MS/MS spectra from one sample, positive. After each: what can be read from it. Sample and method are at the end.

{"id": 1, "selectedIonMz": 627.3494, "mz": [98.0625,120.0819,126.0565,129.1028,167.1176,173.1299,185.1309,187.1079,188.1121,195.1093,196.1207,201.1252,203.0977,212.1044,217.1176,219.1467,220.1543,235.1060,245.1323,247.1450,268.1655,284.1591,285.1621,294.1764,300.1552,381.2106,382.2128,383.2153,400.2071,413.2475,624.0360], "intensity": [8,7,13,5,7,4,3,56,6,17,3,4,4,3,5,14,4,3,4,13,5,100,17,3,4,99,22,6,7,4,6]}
Fragments with one fitting formula: 126.0565 C6H8NO2+, 120.0819 C8H10N+. RT 176 s.

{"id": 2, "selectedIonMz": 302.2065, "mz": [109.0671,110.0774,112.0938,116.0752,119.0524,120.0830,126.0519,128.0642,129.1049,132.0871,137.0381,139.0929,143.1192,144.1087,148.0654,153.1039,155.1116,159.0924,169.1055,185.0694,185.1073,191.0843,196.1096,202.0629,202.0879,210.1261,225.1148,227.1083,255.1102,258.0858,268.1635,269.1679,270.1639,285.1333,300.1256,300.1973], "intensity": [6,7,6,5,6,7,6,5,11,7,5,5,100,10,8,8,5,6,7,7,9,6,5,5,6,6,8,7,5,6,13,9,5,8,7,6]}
Likely formula C14H27N3O4 ([M+H]+, ion C14H28N3O4+). A better scan would help confirm this. RT 165 s.
Structure candidates for C14H27N3O4 [M+H]+, most likely first: 11% Gly-Ile-Ile, CCC(C)C(NC(=O)C(NC(=O)CN)C(C)CC)C(=O)O | 10% Gly-Ile-Leu, CCC(C)C(NC(=O)CN)C(=O)NC(CC(C)C)C(=O)O | 8% Gly-Leu-Ile, CCC(C)C(NC(=O)C(CC(C)C)NC(=O)CN)C(=O)O | 6% Ala-Val-Ile, CCC(C)C(NC(=O)C(NC(=O)C(C)N)C(C)C)C(=O)O | 4% Gly-Leu-Leu, CC(C)CC(NC(=O)C(CC(C)C)NC(=O)CN)C(=O)O | 61% something else
Peak assignments: m/z 143.1192 C7H15N2O+ | m/z 153.1039 C8H13N2O+ | m/z 159.0924 C10H11N2+ | m/z 185.1073 C12H13N2+ | m/z 268.1635 C13H22N3O3+ (loss of CH6O)

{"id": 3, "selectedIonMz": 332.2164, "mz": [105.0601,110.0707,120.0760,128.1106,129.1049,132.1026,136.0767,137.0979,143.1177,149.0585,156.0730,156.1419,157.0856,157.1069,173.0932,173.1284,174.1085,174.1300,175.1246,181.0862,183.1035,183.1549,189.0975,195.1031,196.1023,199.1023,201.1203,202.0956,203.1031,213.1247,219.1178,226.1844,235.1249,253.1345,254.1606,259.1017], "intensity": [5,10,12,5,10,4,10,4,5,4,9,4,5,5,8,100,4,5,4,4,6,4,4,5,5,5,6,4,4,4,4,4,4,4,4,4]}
Tentative composition C15H30N3O5+. RT 175 s.
Structure candidates for C15H29N3O5 [M+H]+, most likely first: 23% Ser-Ile-Ile, CCC(C)C(NC(=O)C(NC(=O)C(N)CO)C(C)CC)C(=O)O | 8% Ser-Leu-Leu, CC(C)CC(NC(=O)C(CC(C)C)NC(=O)C(N)CO)C(=O)O | 6% Thr-Val-Leu, CC(C)CC(NC(=O)C(NC(=O)C(N)C(C)O)C(C)C)C(=O)O | 4% Ser-Leu-Ile, CCC(C)C(NC(=O)C(CC(C)C)NC(=O)C(N)CO)C(=O)O | 4% Ser-Ile-Leu, CCC(C)C(NC(=O)C(N)CO)C(=O)NC(CC(C)C)C(=O)O | 55% something else
Peak assignments: m/z 110.0707 C5H8N3+ | m/z 120.0760 C3H10N3O2+ | m/z 132.1026 C6H14NO2+ | m/z 136.0767 C8H10NO+ | m/z 137.0979 C9H13O+ | m/z 143.1177 C7H15N2O+ | m/z 157.0856 C8H13O3+ | m/z 173.0932 C7H13N2O3+ | m/z 173.1284 C8H17N2O2+ | m/z 181.0862 C10H13O3+ | m/z 183.1035 C10H15O3+

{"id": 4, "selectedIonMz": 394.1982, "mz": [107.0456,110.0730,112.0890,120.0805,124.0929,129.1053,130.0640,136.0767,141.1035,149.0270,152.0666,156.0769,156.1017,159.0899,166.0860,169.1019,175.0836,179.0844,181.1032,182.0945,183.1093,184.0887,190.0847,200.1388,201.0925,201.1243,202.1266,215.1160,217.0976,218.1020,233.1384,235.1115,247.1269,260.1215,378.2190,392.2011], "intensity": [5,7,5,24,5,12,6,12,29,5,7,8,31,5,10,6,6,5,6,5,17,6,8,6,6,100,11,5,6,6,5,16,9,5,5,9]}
Likely formula C19H27N3O6 ([M+H]+, ion C19H28N3O6+). A better scan would help confirm this. RT 188 s.
Peak assignments: m/z 107.0456 C2H7N2O3+ | m/z 120.0805 C8H10N+ | m/z 130.0640 C9H8N+ | m/z 136.0767 C8H10NO+ | m/z 141.1035 C7H13N2O+ | m/z 152.0666 C3H10N3O4+ | m/z 156.0769 C6H10N3O2+ | m/z 156.1017 C8H14NO2+ | m/z 166.0860 C9H12NO2+ | m/z 169.1019 C13H13+ | m/z 179.0844 C14H11+ | m/z 181.1032 C14H13+ | m/z 200.1388 C9H18N3O2+ | m/z 201.0925 C13H13O2+ | m/z 201.1243 C9H17N2O3+ | m/z 217.0976 C12H13N2O2+ | m/z 218.1020 C9H16NO5+ | m/z 233.1384 C11H21O5+ | m/z 235.1115 C17H15O+

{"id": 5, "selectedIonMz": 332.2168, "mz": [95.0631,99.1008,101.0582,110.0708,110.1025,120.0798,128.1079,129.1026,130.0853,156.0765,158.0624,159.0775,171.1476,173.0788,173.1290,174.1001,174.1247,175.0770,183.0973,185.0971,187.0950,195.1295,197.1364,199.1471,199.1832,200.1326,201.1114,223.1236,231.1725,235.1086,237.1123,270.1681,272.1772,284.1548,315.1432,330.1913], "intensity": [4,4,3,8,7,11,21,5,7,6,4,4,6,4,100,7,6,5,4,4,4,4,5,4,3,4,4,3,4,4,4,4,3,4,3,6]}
Tentative composition C15H30N3O5+. RT 170 s.
Structure candidates for C15H29N3O5 [M+H]+, most likely first: 12% Thr-Val-Leu, CC(C)CC(NC(=O)C(NC(=O)C(N)C(C)O)C(C)C)C(=O)O | 6% Ser-Leu-Leu, CC(C)CC(NC(=O)C(CC(C)C)NC(=O)C(N)CO)C(=O)O | 4% Ser-Ile-Ile, CCC(C)C(NC(=O)C(NC(=O)C(N)CO)C(C)CC)C(=O)O | 78% something else
Peak assignments: m/z 110.0708 C5H8N3+ | m/z 120.0798 C8H10N+ | m/z 128.1079 C7H14NO+ | m/z 129.1026 C6H13N2O+ | m/z 130.0853 C6H12NO2+ | m/z 156.0765 C6H10N3O2+ | m/z 159.0775 C6H11N2O3+ | m/z 173.1290 C8H17N2O2+ | m/z 174.1247 C7H16N3O2+ | m/z 175.0770 C11H11O2+ | m/z 183.0973 C5H15N2O5+ | m/z 185.0971 C13H13O+ | m/z 201.1114 C10H17O4+ | m/z 270.1681 C14H24NO4+ (loss of CH6N2O)

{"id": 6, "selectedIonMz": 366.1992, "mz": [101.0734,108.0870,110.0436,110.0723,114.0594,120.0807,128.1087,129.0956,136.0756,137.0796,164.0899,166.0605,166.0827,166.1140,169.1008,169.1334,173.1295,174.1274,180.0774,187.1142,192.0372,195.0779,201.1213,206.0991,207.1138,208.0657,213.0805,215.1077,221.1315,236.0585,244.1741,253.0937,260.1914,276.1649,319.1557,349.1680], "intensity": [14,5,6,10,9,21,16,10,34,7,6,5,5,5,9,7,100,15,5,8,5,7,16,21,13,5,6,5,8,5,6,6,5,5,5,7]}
Tentative composition C18H28N3O5+. A better scan would help confirm this. RT 155 s.
Peak assignments: m/z 110.0436 C2H8NO4+ | m/z 110.0723 C5H8N3+ | m/z 120.0807 C8H10N+ | m/z 128.1087 C7H14NO+ | m/z 136.0756 C8H10NO+ | m/z 166.0605 C7H8N3O2+ | m/z 166.0827 C4H12N3O4+ | m/z 169.1008 C13H13+ | m/z 169.1334 C9H17N2O+ | m/z 173.1295 C8H17N2O2+ | m/z 174.1274 C12H16N+ | m/z 180.0774 C8H10N3O2+ | m/z 195.0779 C9H11N2O3+ | m/z 207.1138 C11H15N2O2+ | m/z 215.1077 C14H15O2+ | m/z 221.1315 C17H17+

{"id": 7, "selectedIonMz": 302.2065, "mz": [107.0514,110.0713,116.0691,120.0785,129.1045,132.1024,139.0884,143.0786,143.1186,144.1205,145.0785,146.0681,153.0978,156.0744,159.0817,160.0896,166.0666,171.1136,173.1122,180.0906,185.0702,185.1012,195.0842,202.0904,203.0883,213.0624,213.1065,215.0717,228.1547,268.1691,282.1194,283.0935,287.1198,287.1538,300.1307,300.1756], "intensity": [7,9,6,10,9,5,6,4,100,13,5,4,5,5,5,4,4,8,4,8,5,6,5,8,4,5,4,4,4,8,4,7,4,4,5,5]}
Likely formula C14H27N3O4 ([M+H]+, ion C14H28N3O4+). RT 163 s.
Structure candidates for C14H27N3O4 [M+H]+, most likely first: 15% Gly-Ile-Ile, CCC(C)C(NC(=O)C(NC(=O)CN)C(C)CC)C(=O)O | 14% Gly-Ile-Leu, CCC(C)C(NC(=O)CN)C(=O)NC(CC(C)C)C(=O)O | 11% Gly-Leu-Ile, CCC(C)C(NC(=O)C(CC(C)C)NC(=O)CN)C(=O)O | 8% Ala-Val-Ile, CCC(C)C(NC(=O)C(NC(=O)C(C)N)C(C)C)C(=O)O | 6% Gly-Leu-Leu, CC(C)CC(NC(=O)C(CC(C)C)NC(=O)CN)C(=O)O | 46% something else
Peak assignments: m/z 110.0713 C5H8N3+ | m/z 132.1024 C6H14NO2+ | m/z 143.1186 C7H15N2O+ | m/z 159.0817 C11H11O+ | m/z 166.0666 C12H8N+ | m/z 171.1136 C8H15N2O2+

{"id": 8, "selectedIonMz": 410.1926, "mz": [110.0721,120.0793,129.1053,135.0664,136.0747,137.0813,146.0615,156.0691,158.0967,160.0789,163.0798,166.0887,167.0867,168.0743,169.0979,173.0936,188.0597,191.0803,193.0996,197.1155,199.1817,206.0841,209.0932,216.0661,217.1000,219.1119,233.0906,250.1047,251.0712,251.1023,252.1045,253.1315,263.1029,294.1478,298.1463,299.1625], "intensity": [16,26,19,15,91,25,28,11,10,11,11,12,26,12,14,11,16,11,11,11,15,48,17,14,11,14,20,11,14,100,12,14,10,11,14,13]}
Likely formula C19H27N3O7 ([M+H]+, ion C19H28N3O7+). A better scan would help confirm this. RT 165 s.
Structure candidates for C19H27N3O7 [M+H]+, most likely first: 9% Asp-Tyr-Ile, CCC(C)C(NC(=O)C(Cc1ccc(O)cc1)NC(=O)C(N)CC(=O)O)C(=O)O | 8% Asp-Tyr-Leu, CC(C)CC(NC(=O)C(Cc1ccc(O)cc1)NC(=O)C(N)CC(=O)O)C(=O)O | 83% something else
Peak assignments: m/z 110.0721 C5H8N3+ | m/z 135.0664 C5H11O4+ | m/z 136.0747 C8H10NO+ | m/z 137.0813 C5H13O4+ | m/z 146.0615 C9H8NO+ | m/z 158.0967 C11H12N+ | m/z 167.0867 C13H11+ | m/z 169.0979 C8H13N2O2+ | m/z 173.0936 C7H13N2O3+ | m/z 191.0803 C10H11N2O2+ | m/z 199.1817 C11H23N2O+ | m/z 209.0932 C10H13N2O3+ | m/z 216.0661 C12H10NO3+ | m/z 217.1000 C17H13+ | m/z 219.1119 C12H15N2O2+ | m/z 233.0906 C12H13N2O3+ | m/z 250.1047 C8H16N3O6+ | m/z 251.0712 C16H11O3+ | m/z 251.1023 C12H15N2O4+ | m/z 263.1029 C13H15N2O4+ | m/z 294.1478 C14H20N3O4+ | m/z 298.1463 C18H20NO3+ | m/z 299.1625 C14H23N2O5+

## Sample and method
Source given for the study: animalia
MS platform: maXis
Preparation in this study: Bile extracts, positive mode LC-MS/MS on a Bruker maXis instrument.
Material: bile
Method: positive mode LC-MS/MS, maXis
Project: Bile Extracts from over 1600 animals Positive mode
Keywords: Bile Acids, Animals, Bile Salts
